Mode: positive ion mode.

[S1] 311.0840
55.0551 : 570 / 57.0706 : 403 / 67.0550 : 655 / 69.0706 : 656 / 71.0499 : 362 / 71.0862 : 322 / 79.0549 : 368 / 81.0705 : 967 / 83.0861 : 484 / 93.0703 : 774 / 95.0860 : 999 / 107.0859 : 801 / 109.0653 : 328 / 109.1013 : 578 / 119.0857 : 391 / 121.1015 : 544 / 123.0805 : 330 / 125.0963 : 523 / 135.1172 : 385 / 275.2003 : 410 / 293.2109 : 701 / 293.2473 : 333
Fragments with one fitting formula: 119.0857 C9H11+, 109.1013 C8H13+, 107.0859 C8H11+, 95.0860 C7H11+, 93.0703 C7H9+, 83.0861 C6H11+, 81.0705 C6H9+, 79.0549 C6H7+, 71.0862 C5H11+, 71.0499 C4H7O+, 69.0706 C5H9+, 67.0550 C5H7+, 57.0706 C4H9+, 55.0551 C4H7+. Formula candidates: C19H16ClO2+ (score 0.42, explains 86%); C18H16O3P+ (score 0.38, explains 86%). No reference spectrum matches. RT = 450 s

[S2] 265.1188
55.0551 : 586 <C4H7+> / 57.0707 : 380 <C4H9+> / 67.0549 : 525 <C5H7+> / 69.0706 : 803 <C5H9+> / 71.0862 : 251 <C5H11+> / 79.0548 : 294 <C6H7+> / 81.0705 : 999 <C6H9+> / 83.0861 : 533 <C6H11+> / 85.0655 : 281 <C5H9O+> / 93.0704 : 632 <C7H9+> / 95.0860 : 945 <C7H11+> / 97.0654 : 265 <C6H9O+> / 97.1016 : 322 <C7H13+> / 99.0446 : 240 <C5H7O2+> / 107.0860 : 432 <C8H11+> / 109.1016 : 469 <C8H13+> / 121.1014 : 526 / 135.0811 : 241 <C9H11O+> / 135.1171 : 366 <C10H15+> / 205.1214 : 254 / 247.1334 : 342 / 247.2416 : 573
Ion C13H17N2O4+, likely [M+H]+ of C13H16N2O4; structure open. A better scan would help confirm this. Confidence 0.73. RT = 450 s.
Candidates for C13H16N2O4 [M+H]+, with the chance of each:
  Phenylacetylglutamine, NC(=O)CCC(NC(=O)Cc1ccccc1)C(=O)O: 0.23
  none of these: 0.77

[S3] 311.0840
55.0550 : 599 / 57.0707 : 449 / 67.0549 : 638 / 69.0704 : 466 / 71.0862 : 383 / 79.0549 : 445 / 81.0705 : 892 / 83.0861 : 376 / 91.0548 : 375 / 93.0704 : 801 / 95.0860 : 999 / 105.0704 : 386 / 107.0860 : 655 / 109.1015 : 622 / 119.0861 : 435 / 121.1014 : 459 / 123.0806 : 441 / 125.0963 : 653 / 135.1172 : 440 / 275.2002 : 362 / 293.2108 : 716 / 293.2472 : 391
Fragments with one fitting formula: 119.0861 C9H11+, 109.1015 C8H13+, 107.0860 C8H11+, 105.0704 C8H9+, 95.0860 C7H11+, 93.0704 C7H9+, 91.0548 C7H7+, 83.0861 C6H11+, 81.0705 C6H9+, 79.0549 C6H7+, 71.0862 C5H11+, 69.0704 C5H9+, 67.0549 C5H7+, 57.0707 C4H9+, 55.0550 C4H7+. Commonly read as 91.0548 (benzyl or tropylium), though other structures fit. Formula candidates: C19H16ClO2+ (score 0.42, explains 90%); C18H16O3P+ (score 0.42, explains 90%). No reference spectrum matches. RT = 450 s

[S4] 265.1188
55.0551 : 625 <C4H7+> / 57.0706 : 335 <C4H9+> / 67.0549 : 653 <C5H7+> / 69.0705 : 780 <C5H9+> / 71.0499 : 295 <C4H7O+> / 79.0549 : 436 <C6H7+ from *c1ccccc1> / 81.0705 : 999 <C6H9+> / 83.0862 : 479 <C6H11+> / 85.0654 : 323 <C5H9O+> / 93.0704 : 624 <C7H9+ from *Cc1ccccc1> / 95.0860 : 874 <C7H11+> / 97.1017 : 270 <C7H13+> / 99.0445 : 397 <C5H7O2+> / 105.0705 : 280 <C8H9+> / 107.0859 : 568 <C8H11+> / 109.0653 : 281 <C7H9O+> / 109.1015 : 525 <C8H13+> / 119.0854 : 298 <C9H11+> / 121.1016 : 565 / 135.1172 : 385 <C10H15+> / 247.1331 : 375 / 247.2419 : 493
Likely Phenylacetylglutamine, NC(=O)CCC(NC(=O)Cc1ccccc1)C(=O)O (C13H16N2O4, [M+H]+). Class: Carboxylic acids and derivatives. A better scan would help confirm this. Confidence 0.75. RT = 451 s.
Candidates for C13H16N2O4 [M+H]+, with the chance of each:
  Phenylacetylglutamine, NC(=O)CCC(NC(=O)Cc1ccccc1)C(=O)O: 0.75
  none of these: 0.25

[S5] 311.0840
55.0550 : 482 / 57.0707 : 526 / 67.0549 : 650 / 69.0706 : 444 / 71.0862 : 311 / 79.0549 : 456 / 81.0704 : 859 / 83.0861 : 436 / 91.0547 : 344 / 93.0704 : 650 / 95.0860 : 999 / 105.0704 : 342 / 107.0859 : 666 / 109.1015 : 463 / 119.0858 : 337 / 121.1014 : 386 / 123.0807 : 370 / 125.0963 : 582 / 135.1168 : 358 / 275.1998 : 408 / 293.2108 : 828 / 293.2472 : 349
Fragments with one fitting formula: 119.0858 C9H11+, 109.1015 C8H13+, 107.0859 C8H11+, 105.0704 C8H9+, 95.0860 C7H11+, 93.0704 C7H9+, 91.0547 C7H7+, 83.0861 C6H11+, 81.0704 C6H9+, 79.0549 C6H7+, 71.0862 C5H11+, 69.0706 C5H9+, 67.0549 C5H7+, 57.0707 C4H9+, 55.0550 C4H7+. Commonly read as 91.0547 (benzyl or tropylium), though other structures fit. No formula scored well. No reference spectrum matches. RT = 451 s

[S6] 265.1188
55.0551 : 458 <C4H7+> / 57.0706 : 310 <C4H9+> / 67.0549 : 689 <C5H7+> / 69.0706 : 644 <C5H9+> / 79.0549 : 384 <C6H7+ from *c1ccccc1> / 81.0705 : 999 <C6H9+> / 83.0859 : 352 <C6H11+> / 85.0653 : 336 <C5H9O+> / 93.0703 : 830 <C7H9+ from *Cc1ccccc1> / 95.0497 : 316 <C6H7O+> / 95.0860 : 873 <C7H11+> / 99.0446 : 613 <C5H7O2+> / 105.0702 : 358 <C8H9+> / 107.0859 : 544 <C8H11+> / 109.0651 : 355 <C7H9O+> / 109.1015 : 460 <C8H13+> / 119.0859 : 377 <C9H11+> / 121.1014 : 551 / 135.1172 : 334 <C10H15+> / 247.1328 : 436 / 247.1698 : 306 / 247.2415 : 511
Likely Phenylacetylglutamine, NC(=O)CCC(NC(=O)Cc1ccccc1)C(=O)O (C13H16N2O4, [M+H]+). Class: Carboxylic acids and derivatives. A better scan would help confirm this. Confidence 0.75. RT = 451 s.
Candidates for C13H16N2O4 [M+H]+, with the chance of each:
  Phenylacetylglutamine, NC(=O)CCC(NC(=O)Cc1ccccc1)C(=O)O: 0.75
  none of these: 0.25

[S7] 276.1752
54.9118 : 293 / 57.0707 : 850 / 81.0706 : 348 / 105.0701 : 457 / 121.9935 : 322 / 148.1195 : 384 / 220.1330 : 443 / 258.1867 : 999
Best ion formula, uncertain: C20H22N+. A better scan would help confirm this. RT = 451 s

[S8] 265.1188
55.0550 : 690 <C4H7+> / 57.0707 : 393 <C4H9+> / 67.0549 : 732 <C5H7+> / 69.0706 : 826 <C5H9+> / 79.0549 : 425 <C6H7+ from *c1ccccc1> / 81.0705 : 999 <C6H9+> / 83.0859 : 406 <C6H11+> / 93.0703 : 965 <C7H9+ from *Cc1ccccc1> / 95.0496 : 503 <C6H7O+> / 95.0861 : 853 <C7H11+> / 99.0444 : 543 <C5H7O2+> / 105.0703 : 353 <C8H9+> / 107.0859 : 513 <C8H11+> / 109.0653 : 361 <C7H9O+> / 109.1015 : 511 <C8H13+> / 119.0857 : 362 <C9H11+> / 121.1014 : 579 / 135.0802 : 358 <C9H11O+> / 149.0958 : 361 <C10H13O+> / 205.1224 : 379 / 247.1327 : 438 / 247.2417 : 337
Likely Phenylacetylglutamine, NC(=O)CCC(NC(=O)Cc1ccccc1)C(=O)O (C13H16N2O4, [M+H]+). Class: Carboxylic acids and derivatives. A better scan would help confirm this. Confidence 0.75. RT = 452 s.
Candidates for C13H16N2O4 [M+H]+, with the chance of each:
  Phenylacetylglutamine, NC(=O)CCC(NC(=O)Cc1ccccc1)C(=O)O: 0.75
  none of these: 0.25

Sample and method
Source given for the study: chemicals
MS platform: Q Exactive Plus
Sample metadata: time: 45 min; setting: Metal surface; dose: 0.01 uM; material: hydroxybupropion
Study: Swabbing Project Massive Documents data
MassIVE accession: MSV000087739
